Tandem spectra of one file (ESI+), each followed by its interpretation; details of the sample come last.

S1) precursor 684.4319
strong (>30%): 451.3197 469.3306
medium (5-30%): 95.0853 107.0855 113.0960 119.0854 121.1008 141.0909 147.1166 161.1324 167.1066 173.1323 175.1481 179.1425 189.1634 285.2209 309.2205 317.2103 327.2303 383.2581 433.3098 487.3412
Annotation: C36H62NO11+; most likely C36H58O11 as [M+NH4]+. No structure assigned. Estimated probability 0.96. Retention 2.9 min.
Peak assignments: 95.0853 C7H11+; 107.0855 C8H11+; 113.0960 C7H13O+; 119.0854 C9H11+; 121.1008 C9H13+; 141.0909 C8H13O2+; 147.1166 C11H15+; 161.1324 C12H17+; 167.1066 C10H15O2+; 173.1323 C13H17+; 175.1481 C13H19+; 179.1425 C12H19O+; 189.1634 C14H21+; 285.2209 C20H29O+; 309.2205 C22H29O+; 317.2103 C20H29O3+; 327.2303 C22H31O2+; 487.3412 C30H47O5+ (loss of C6H15NO6)

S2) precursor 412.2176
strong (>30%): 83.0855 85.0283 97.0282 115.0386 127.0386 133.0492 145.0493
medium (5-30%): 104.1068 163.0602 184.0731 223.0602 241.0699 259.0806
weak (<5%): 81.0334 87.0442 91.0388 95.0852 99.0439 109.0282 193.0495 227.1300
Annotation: Likely 3-Hexenylvicianoside, CCC=CCCOC1OC(COC2OCC(O)C(O)C2O)C(O)C(O)C1O or a close isomer (C17H30O10, [M+NH4]+). Likely class: Fatty Acyls. Estimated probability 0.75. Retention 2.2 min.
Peak assignments: 83.0855 C6H11+; 85.0283 C4H5O2+; 95.0852 C7H11+; 97.0282 C5H5O2+; 99.0439 C5H7O2+; 109.0282 C6H5O2+; 115.0386 C5H7O3+; 127.0386 C6H7O3+; 133.0492 C5H9O4+; 145.0493 C6H9O4+; 163.0602 C6H11O5+; 184.0731 C9H12O4+•; 223.0602 C11H11O5+ (loss of C6H23NO5)
Chance of each structure for C17H30O10 [M+NH4]+: 3-Hexenylvicianoside, CCC=CCCOC1OC(COC2OCC(O)C(O)C2O)C(O)C(O)C1O, p=0.40; CCC=CCCOC1OC(COC2OC(CO)C(O)C2O)C(O)C(O)C1O, p=0.09; CCC=CCCOC1OC(COC2OCC(O)(CO)C2O)C(O)C(O)C1O, p=0.04; other, p=0.47

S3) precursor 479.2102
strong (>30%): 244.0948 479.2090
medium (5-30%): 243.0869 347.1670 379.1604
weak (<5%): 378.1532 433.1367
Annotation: C19H36NaO12+; most likely C19H36O12 as [M+Na]+. No structure assigned. This ion alone may not settle the call. Estimated probability 0.76. Retention 2.2 min.
Peak assignments: 243.0869 C11H15O6+; 244.0948 C11H16O6+•; 347.1670 C14H28NaO8+ (loss of C5H8O4); 378.1532 C16H26O10+•; 379.1604 C16H27O10+ (loss of C3H9NaO2); 479.2090 C19H36NaO12+ precursor

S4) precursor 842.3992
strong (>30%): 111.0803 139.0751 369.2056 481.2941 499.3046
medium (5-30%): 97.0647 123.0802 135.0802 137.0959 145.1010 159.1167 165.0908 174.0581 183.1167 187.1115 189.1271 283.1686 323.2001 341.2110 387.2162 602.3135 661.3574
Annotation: Tentative composition C41H64NO15S+. Estimated probability 0.69. Retention 3.0 min.
Peak assignments: 97.0647 C6H9O+; 111.0803 C7H11O+; 123.0802 C8H11O+; 135.0802 C9H11O+; 137.0959 C9H13O+; 139.0751 C8H11O2+; 145.1010 C11H13+; 159.1167 C12H15+; 165.0908 C10H13O2+; 174.0581 C7H12NO2S+; 183.1167 C14H15+; 187.1115 C13H15O+; 189.1271 C13H17O+; 283.1686 C19H23O2+; 323.2001 C22H27O2+; 341.2110 C22H29O3+; 369.2056 C23H29O4+; 387.2162 C23H31O5+; 481.2941 C30H41O5+; 499.3046 C30H43O6+

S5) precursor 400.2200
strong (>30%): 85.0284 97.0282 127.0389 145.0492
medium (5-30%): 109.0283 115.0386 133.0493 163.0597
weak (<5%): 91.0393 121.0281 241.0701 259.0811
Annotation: Small ions: 127.0389 C6H7O3+, 115.0386 C5H7O3+, 109.0283 C6H5O2+, 97.0282 C5H5O2+, 85.0284 C4H5O2+. Formula candidates: C20H31N3NaO4+ (98% of fragment height). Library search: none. Retention 1.9 min.

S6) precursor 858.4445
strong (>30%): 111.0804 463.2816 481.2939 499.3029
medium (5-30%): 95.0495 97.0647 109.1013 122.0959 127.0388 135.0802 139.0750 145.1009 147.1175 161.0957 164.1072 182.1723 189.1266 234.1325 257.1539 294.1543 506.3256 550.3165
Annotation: Tentative composition C42H68NO17+. A better scan would help confirm this. Estimated probability 0.84. Retention 3.0 min.
Peak assignments: 95.0495 C6H7O+; 97.0647 C6H9O+; 109.1013 C8H13+; 111.0804 C7H11O+; 122.0959 C8H12N+; 127.0388 C6H7O3+; 135.0802 C9H11O+; 139.0750 C8H11O2+; 145.1009 C11H13+; 147.1175 C11H15+; 161.0957 C11H13O+; 164.1072 C10H14NO+; 189.1266 C13H17O+; 234.1325 C10H20NO5+; 257.1539 C17H21O2+; 294.1543 C12H24NO7+; 463.2816 C30H39O4+; 481.2939 C30H41O5+; 499.3029 C30H43O6+

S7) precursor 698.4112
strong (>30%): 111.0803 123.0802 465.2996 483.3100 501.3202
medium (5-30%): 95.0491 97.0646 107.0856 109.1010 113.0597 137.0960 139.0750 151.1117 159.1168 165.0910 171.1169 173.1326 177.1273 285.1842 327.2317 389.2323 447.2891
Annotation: Composition C36H60NO12+; not identified further. Likely class: Steroids and steroid derivatives. Estimated probability 0.95. Retention 2.8 min.
Peak assignments: 95.0491 C6H7O+; 97.0646 C6H9O+; 107.0856 C8H11+; 109.1010 C8H13+; 111.0803 C7H11O+; 113.0597 C6H9O2+; 123.0802 C8H11O+; 137.0960 C9H13O+; 139.0750 C8H11O2+; 151.1117 C10H15O+; 159.1168 C12H15+; 165.0910 C10H13O2+; 171.1169 C13H15+; 173.1326 C13H17+; 177.1273 C12H17O+; 285.1842 C19H25O2+; 327.2317 C22H31O2+; 389.2323 C23H33O5+; 501.3202 C30H45O6+ (loss of C6H15NO6)

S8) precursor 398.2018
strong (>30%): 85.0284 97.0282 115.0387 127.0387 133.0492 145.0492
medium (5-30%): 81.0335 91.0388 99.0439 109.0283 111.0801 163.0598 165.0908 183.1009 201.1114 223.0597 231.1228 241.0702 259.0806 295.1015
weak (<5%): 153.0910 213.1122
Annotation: [M+NH4]+ of C16H28O10; a weak lead is C=C(C)CCOC1OC(COC2OCC(O)C(O)C2O)C(O)C(O)C1O or something close to it. Likely class: Fatty Acyls. Estimated probability 0.52. Retention 1.8 min.
Peak assignments: 81.0335 C5H5O+; 85.0284 C4H5O2+; 91.0388 C3H7O3+; 97.0282 C5H5O2+; 99.0439 C5H7O2+; 109.0283 C6H5O2+; 111.0801 C7H11O+; 115.0387 C5H7O3+; 127.0387 C6H7O3+; 133.0492 C5H9O4+; 145.0492 C6H9O4+; 153.0910 C9H13O2+; 163.0598 C6H11O5+; 165.0908 C10H13O2+; 183.1009 C10H15O3+; 201.1114 C10H17O4+ (loss of C6H15NO6); 213.1122 C11H17O4+ (loss of C5H15NO6); 231.1228 C11H19O5+ (loss of C5H13NO5); 295.1015 C11H19O9+ (loss of C5H13NO)
Chance of each structure for C16H28O10 [M+NH4]+: C=C(C)CCOC1OC(COC2OCC(O)C(O)C2O)C(O)C(O)C1O, p=0.08; C=C(C)CCOC1OC(COC2OC(CO)C(O)C2O)C(O)C(O)C1O, p=0.05; CCC=CCOC1OC(COC2OCC(O)C(O)C2O)C(O)C(O)C1O, p=0.05; other, p=0.82

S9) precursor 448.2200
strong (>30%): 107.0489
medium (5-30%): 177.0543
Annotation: Small ions: 107.0489 C7H7O+. Formula candidates: C24H31N3NaO4+ (71% of fragment height). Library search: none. Retention 1.9 min.

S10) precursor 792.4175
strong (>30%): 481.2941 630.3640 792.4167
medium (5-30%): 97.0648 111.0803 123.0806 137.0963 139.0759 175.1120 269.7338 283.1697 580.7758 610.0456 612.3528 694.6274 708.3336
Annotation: Neutral losses: C6H10O5 to 630.3640. Small ions: 139.0759 C8H11O2+, 137.0963 C9H13O+, 123.0806 C8H11O+, 111.0803 C7H11O+, 97.0648 C6H9O+. No formula scored well. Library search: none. Retention 2.8 min.

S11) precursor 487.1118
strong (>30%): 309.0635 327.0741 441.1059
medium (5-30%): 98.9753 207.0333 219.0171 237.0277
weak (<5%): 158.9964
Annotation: Reads as metal adduct ion. Estimated probability 0.55. Retention 1.8 min.

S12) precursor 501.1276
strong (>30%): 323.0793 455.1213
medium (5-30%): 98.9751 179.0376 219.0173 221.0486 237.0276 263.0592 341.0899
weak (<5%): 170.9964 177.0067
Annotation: Neutral losses: CH2O2 to 455.1213. Formula candidates: C19H25N4O10S+ (98% of fragment height). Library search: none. Retention 2.1 min.

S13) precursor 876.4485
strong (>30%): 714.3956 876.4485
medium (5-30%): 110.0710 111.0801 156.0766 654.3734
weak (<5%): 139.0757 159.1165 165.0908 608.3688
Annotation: Neutral losses: C6H10O5 to 714.3956. Small ions: 156.0766 C6H10N3O2+, 111.0801 C7H11O+, 110.0710 C5H8N3+. No formula scored well. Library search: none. Retention 2.7 min.

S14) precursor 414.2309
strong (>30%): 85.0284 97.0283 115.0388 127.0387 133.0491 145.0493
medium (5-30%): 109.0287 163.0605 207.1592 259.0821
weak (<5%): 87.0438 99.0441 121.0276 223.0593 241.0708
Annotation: [M+NH4]+ of C17H32O10; a weak lead is hexyl 6-O-pentopyranosylhexopyranoside, CCCCCCOC1OC(COC2OCC(O)C(O)C2O)C(O)C(O)C1O or something close to it. Likely class: Fatty Acyls. A better scan would help confirm this. Estimated probability 0.52. Retention 2.4 min.
Peak assignments: 85.0284 C4H5O2+; 97.0283 C5H5O2+; 109.0287 C6H5O2+; 115.0388 C5H7O3+; 127.0387 C6H7O3+; 133.0491 C5H9O4+; 145.0493 C6H9O4+; 163.0605 C6H11O5+; 207.1592 C10H23O4+; 223.0593 C11H11O5+ (loss of C6H25NO5)
Chance of each structure for C17H32O10 [M+NH4]+: hexyl 6-O-pentopyranosylhexopyranoside, CCCCCCOC1OC(COC2OCC(O)C(O)C2O)C(O)C(O)C1O, p=0.34; 1-Hexanol arabinosylglucoside, CCCCCCOC1OC(COC2OC(CO)C(O)C2O)C(O)C(O)C1O, p=0.07; other, p=0.59

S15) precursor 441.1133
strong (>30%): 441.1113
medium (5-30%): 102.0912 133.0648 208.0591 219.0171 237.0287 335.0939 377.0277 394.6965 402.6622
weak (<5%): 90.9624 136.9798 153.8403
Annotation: Small ions: 102.0912 C5H12NO+. Formula candidates: C19H25N2O6S2+ (69% of fragment height). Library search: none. Retention 1.6 min.

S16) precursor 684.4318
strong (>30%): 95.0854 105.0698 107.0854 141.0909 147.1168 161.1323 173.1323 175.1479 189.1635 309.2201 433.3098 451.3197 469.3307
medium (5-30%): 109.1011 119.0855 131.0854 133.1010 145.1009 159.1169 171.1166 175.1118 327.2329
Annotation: C36H62NO11+; most likely C36H58O11 as [M+NH4]+. No structure assigned. Estimated probability 0.93. Retention 2.6 min.
Peak assignments: 95.0854 C7H11+; 105.0698 C8H9+; 107.0854 C8H11+; 109.1011 C8H13+; 119.0855 C9H11+; 131.0854 C10H11+; 133.1010 C10H13+; 141.0909 C8H13O2+; 145.1009 C11H13+; 147.1168 C11H15+; 159.1169 C12H15+; 161.1323 C12H17+; 171.1166 C13H15+; 173.1323 C13H17+; 175.1118 C12H15O+; 175.1479 C13H19+; 189.1635 C14H21+; 309.2201 C22H29O+

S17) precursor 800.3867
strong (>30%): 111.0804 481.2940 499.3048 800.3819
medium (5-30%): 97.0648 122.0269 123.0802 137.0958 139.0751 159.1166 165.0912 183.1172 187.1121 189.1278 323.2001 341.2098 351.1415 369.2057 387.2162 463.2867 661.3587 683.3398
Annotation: C39H62NO14S+; most likely C39H61NO14S as [M+H]+. No structure assigned. Likely class: Steroids and steroid derivatives. Estimated probability 0.76. Retention 2.8 min.
Peak assignments: 97.0648 C6H9O+; 111.0804 C7H11O+; 122.0269 C3H8NO2S+; 123.0802 C8H11O+; 137.0958 C9H13O+; 139.0751 C8H11O2+; 159.1166 C12H15+; 165.0912 C10H13O2+; 183.1172 C14H15+; 187.1121 C13H15O+; 189.1278 C13H17O+; 323.2001 C22H27O2+; 341.2098 C22H29O3+; 351.1415 C22H23O2S+; 369.2057 C23H29O4+; 387.2162 C23H31O5+; 463.2867 C27H43O4S+; 481.2940 C30H41O5+; 499.3048 C30H43O6+; 683.3398 C38H51O11+ (loss of CH11NO3S); 800.3819 C39H62NO14S+ precursor
Chance of each structure for C39H61NO14S [M+H]+: CC1(C)C(=O)C(OC2OC(CO)C(O)C(O)C2O)CC2C1=CCC1C2(C)C(=O)CC2(C)C(C(C)(O)C(=O)CC(SCC(N)C(=O)O)C(C)(C)O)C(O)CC12C (in silico), p=0.14; other, p=0.86

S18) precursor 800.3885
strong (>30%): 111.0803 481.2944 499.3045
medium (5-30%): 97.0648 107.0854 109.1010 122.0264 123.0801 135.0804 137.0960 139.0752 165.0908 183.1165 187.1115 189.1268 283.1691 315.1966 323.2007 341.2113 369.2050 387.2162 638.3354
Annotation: C39H62NO14S+; most likely C39H61NO14S as [M+H]+. No structure assigned. Likely class: Steroids and steroid derivatives. Estimated probability 0.76. Retention 2.7 min.
Peak assignments: 97.0648 C6H9O+; 107.0854 C8H11+; 109.1010 C8H13+; 111.0803 C7H11O+; 122.0264 C3H8NO2S+; 123.0801 C8H11O+; 135.0804 C9H11O+; 137.0960 C9H13O+; 139.0752 C8H11O2+; 165.0908 C10H13O2+; 183.1165 C14H15+; 187.1115 C13H15O+; 189.1268 C13H17O+; 283.1691 C19H23O2+; 323.2007 C22H27O2+; 341.2113 C22H29O3+; 369.2050 C23H29O4+; 387.2162 C23H31O5+; 481.2944 C30H41O5+; 499.3045 C30H43O6+; 638.3354 C33H52NO9S+ (loss of C6H10O5)
Chance of each structure for C39H61NO14S [M+H]+: CC1(C)C(=O)C(OC2OC(CO)C(O)C(O)C2O)CC2C1=CCC1C2(C)C(=O)CC2(C)C(C(C)(O)C(=O)CC(SCC(N)C(=O)O)C(C)(C)O)C(O)CC12C (in silico), p=0.14; other, p=0.86

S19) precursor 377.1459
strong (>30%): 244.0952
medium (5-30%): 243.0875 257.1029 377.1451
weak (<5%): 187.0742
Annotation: Likely Riboflavin, Cc1cc2nc3c(=O)[nH]c(=O)nc-3n(CC(O)C(O)C(O)CO)c2cc1C (C17H20N4O6, [M+H]+). Likely class: Pteridines and derivatives. A better scan would help confirm this. Estimated probability 0.73. Retention 2.5 min.
Peak assignments: 243.0875 C12H11N4O2+ (loss of C5H10O4); 244.0952 C12H12N4O2+•; 257.1029 C13H13N4O2+ (loss of C4H8O4); 377.1451 C17H21N4O6+ precursor
Chance of each structure for C17H20N4O6 [M+H]+: Riboflavin, Cc1cc2nc3c(=O)[nH]c(=O)nc-3n(CC(O)C(O)C(O)CO)c2cc1C, p=0.73; other, p=0.27

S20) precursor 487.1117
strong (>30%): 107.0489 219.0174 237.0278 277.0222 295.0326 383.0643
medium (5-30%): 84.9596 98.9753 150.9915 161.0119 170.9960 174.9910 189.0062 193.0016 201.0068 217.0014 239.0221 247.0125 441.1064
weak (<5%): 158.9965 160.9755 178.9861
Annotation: Small ions: 107.0489 C7H7O+. Formula candidates: C18H23N4O10S+ (94% of fragment height). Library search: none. Retention 1.6 min.

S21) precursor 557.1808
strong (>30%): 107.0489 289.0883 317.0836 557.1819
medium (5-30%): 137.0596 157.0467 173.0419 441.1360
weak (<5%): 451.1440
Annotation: Small ions: 107.0489 C7H7O+. Formula candidates: C27H34NaO9S+ (90% of fragment height). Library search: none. Retention 1.7 min.

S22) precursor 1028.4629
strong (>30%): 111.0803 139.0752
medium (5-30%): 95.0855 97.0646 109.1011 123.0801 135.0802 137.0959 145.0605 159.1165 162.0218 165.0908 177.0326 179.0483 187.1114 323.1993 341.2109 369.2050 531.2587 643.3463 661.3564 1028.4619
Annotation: Tentative composition C48H74N3O19S+. A better scan would help confirm this. Estimated probability 0.72. Retention 2.7 min.
Peak assignments: 95.0855 C7H11+; 97.0646 C6H9O+; 109.1011 C8H13+; 111.0803 C7H11O+; 123.0801 C8H11O+; 135.0802 C9H11O+; 137.0959 C9H13O+; 139.0752 C8H11O2+; 145.0605 C5H9N2O3+; 159.1165 C12H15+; 162.0218 C5H8NO3S+; 165.0908 C10H13O2+; 187.1114 C13H15O+; 1028.4619 C48H74N3O19S+ precursor

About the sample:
Sample origin: Cucumis melo
Instrument: Q Exactive
Study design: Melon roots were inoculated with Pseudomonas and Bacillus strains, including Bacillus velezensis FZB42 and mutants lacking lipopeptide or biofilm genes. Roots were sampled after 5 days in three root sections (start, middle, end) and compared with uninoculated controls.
Run details: material: root, start section; genotype: FZB42 bmyA mutant; time: 5 days; treatment: Bacillus velezensis FZB42
Title: bacterized roots
